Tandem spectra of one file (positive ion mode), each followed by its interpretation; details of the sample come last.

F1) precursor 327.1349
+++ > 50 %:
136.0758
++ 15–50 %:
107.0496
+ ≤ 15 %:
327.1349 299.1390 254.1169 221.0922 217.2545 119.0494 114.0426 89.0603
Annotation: [M+H]+ of C18H18N2O4; probably O=C1NC(Cc2ccc(O)cc2)C(=O)NC1Cc1ccc(O)cc1 or a near isomer. Class: Carboxylic acids and derivatives. Estimated probability 0.78. Observed at 1.2 min.
Fragment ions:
327.1349: precursor
299.1390: C17H19N2O3+ loss of CO
221.0922: C11H13N2O3+
136.0758: C8H10NO+
107.0496: C7H7O+
Possible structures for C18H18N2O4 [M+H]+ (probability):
0.78 O=C1NC(Cc2ccc(O)cc2)C(=O)NC1Cc1ccc(O)cc1
0.22 something else

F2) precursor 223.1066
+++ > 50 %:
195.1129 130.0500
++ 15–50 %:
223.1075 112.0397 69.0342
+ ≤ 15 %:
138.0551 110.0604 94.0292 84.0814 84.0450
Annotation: Precursor loses CO to 195.1129. By mass alone: 138.0551 C7H8NO2+, 130.0500 C5H8NO3+, 112.0397 C5H6NO2+, 110.0604 C6H8NO+, 94.0292 C5H4NO+, 84.0814 C5H10N+, 84.0450 C4H6NO+. Formula: undetermined. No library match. Observed at 1.8 min.

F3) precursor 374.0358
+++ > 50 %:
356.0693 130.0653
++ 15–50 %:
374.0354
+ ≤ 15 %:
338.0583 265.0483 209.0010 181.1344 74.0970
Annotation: By mass alone: 130.0653 C9H8N+, 74.0970 C4H12N+. Formula: undetermined. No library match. Observed at 2.1 min.

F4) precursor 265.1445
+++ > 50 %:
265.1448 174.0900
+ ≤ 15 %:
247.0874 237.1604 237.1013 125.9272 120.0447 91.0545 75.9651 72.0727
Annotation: Formula candidates: C16H17N4+ (46% of fragment height). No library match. Observed at 2.6 min.

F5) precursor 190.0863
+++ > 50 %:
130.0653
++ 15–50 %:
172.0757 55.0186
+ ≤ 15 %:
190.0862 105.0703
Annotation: [M+H]+ of C11H11NO2; a weak lead is Indole-3-propionic acid, O=C(O)CCc1c[nH]c2ccccc12 or something close to it. Estimated probability 0.52. Observed at 2.8 min.
Fragment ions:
190.0862: precursor
172.0757: C11H10NO+ loss of H2O
130.0653: C9H8N+ loss of C2H4O2
105.0703: C8H9+ loss of C3H3NO2
55.0186: C3H3O+
Possible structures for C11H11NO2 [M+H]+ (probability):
0.48 Indole-3-propionic acid, O=C(O)CCc1c[nH]c2ccccc12
0.52 something else

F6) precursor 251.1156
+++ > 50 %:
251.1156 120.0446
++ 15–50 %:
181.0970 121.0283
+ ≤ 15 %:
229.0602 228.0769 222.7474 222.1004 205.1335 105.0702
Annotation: C14H16N2NaO+; most likely C14H16N2O as [M+Na]+. No structure assigned. Class: Indoles and derivatives. Another ion of the same compound would help confirm this. Estimated probability 0.89. Observed at 2.9 min.
Fragment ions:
251.1156: precursor
120.0446: C7H6NO+
105.0702: C8H9+

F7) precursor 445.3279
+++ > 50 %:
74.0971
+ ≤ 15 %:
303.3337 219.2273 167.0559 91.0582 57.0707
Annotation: Tentative composition C23H45N2O6+. Another ion of the same compound would help confirm this. Estimated probability 0.54. Observed at 3.8 min.
Fragment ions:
74.0971: C4H12N+
57.0707: C4H9+

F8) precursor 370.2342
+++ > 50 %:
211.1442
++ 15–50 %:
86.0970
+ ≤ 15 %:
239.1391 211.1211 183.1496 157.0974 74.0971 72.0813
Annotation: Tentative composition C18H32N3O5+. Estimated probability 0.71. Observed at 3.8 min.
Fragment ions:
211.1442: C11H19N2O2+
183.1496: C10H19N2O+
157.0974: C7H13N2O2+
86.0970: C5H12N+
74.0971: C4H12N+
72.0813: C4H10N+

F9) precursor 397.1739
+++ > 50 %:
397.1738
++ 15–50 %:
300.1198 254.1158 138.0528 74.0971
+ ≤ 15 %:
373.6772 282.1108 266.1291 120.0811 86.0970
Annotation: C20H26N2NaO5+; most likely C20H26N2O5 as [M+Na]+. No structure assigned. Class: Carboxylic acids and derivatives. Estimated probability 0.96. Observed at 3.9 min.
Fragment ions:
397.1738: precursor
282.1108: C15H17NNaO3+
266.1291: C16H19NaO2+•
254.1158: C14H17NNaO2+
138.0528: C5H9NNaO2+
120.0811: C8H10N+
86.0970: C5H12N+
74.0971: C4H12N+
Possible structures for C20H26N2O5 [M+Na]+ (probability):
0.07 CC(C)CC(=O)C(=O)NC(Cc1ccccc1)C(=O)N1CCCC1C(=O)O (in silico)
0.06 CCC(C)C(=O)C(=O)NC(Cc1ccccc1)C(=O)N1CCCC1C(=O)O (in silico)
0.87 something else

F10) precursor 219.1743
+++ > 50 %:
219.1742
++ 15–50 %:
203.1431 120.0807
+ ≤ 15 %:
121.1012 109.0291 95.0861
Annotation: By mass alone: 121.1012 C9H13+, 95.0861 C7H11+. Formula: undetermined. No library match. Observed at 4.3 min.

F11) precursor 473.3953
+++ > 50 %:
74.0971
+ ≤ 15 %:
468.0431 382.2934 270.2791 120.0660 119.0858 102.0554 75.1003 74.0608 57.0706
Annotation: Tentative composition C26H53N2O5+. Another ion of the same compound would help confirm this. Estimated probability 0.63. Observed at 5.0 min.
Fragment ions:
270.2791: C17H36NO+
120.0660: C4H10NO3+
119.0858: C9H11+
102.0554: C4H8NO2+
74.0971: C4H12N+
74.0608: C3H8NO+
57.0706: C4H9+

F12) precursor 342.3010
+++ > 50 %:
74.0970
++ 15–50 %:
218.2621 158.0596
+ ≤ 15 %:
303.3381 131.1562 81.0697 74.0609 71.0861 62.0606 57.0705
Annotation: C20H40NO3+; most likely C20H39NO3 as [M+H]+. No structure assigned. Estimated probability 0.86. Observed at 5.0 min.
Fragment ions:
81.0697: C6H9+
74.0970: C4H12N+
74.0609: C3H8NO+
71.0861: C5H11+
62.0606: C2H8NO+
57.0705: C4H9+

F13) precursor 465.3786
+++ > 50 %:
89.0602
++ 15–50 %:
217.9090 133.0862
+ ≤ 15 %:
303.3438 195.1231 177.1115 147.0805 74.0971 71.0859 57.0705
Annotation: C25H53O7+; most likely C25H52O7 as [M+H]+. No structure assigned. Class: Organooxygen compounds. Estimated probability 0.76. Observed at 5.4 min.
Fragment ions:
195.1231: C8H19O5+
147.0805: C10H11O+
71.0859: C5H11+
57.0705: C4H9+
Possible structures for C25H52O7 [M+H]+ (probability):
0.51 CCCCCCCCCCCCCOCCOCCOCCOCCOCCOCCO
0.04 CC(C)CCCCCCCCCCOCCOCCOCCOCCOCCOCCO
0.45 something else

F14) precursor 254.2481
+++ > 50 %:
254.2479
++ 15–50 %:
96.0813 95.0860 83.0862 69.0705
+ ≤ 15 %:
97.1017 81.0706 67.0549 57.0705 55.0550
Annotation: C16H32NO+; most likely C16H31NO as [M+H]+. No structure assigned. Estimated probability 0.75. Observed at 5.6 min.
Fragment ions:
254.2479: precursor
97.1017: C7H13+
96.0813: C6H10N+
95.0860: C7H11+
83.0862: C6H11+
81.0706: C6H9+
69.0705: C5H9+
67.0549: C5H7+
57.0705: C4H9+
55.0550: C4H7+

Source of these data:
Sample origin: Bacillus subtilis
Sample: treatment: asulam
Title: ChemProp2-Xenobiotic Metabolism
Keywords: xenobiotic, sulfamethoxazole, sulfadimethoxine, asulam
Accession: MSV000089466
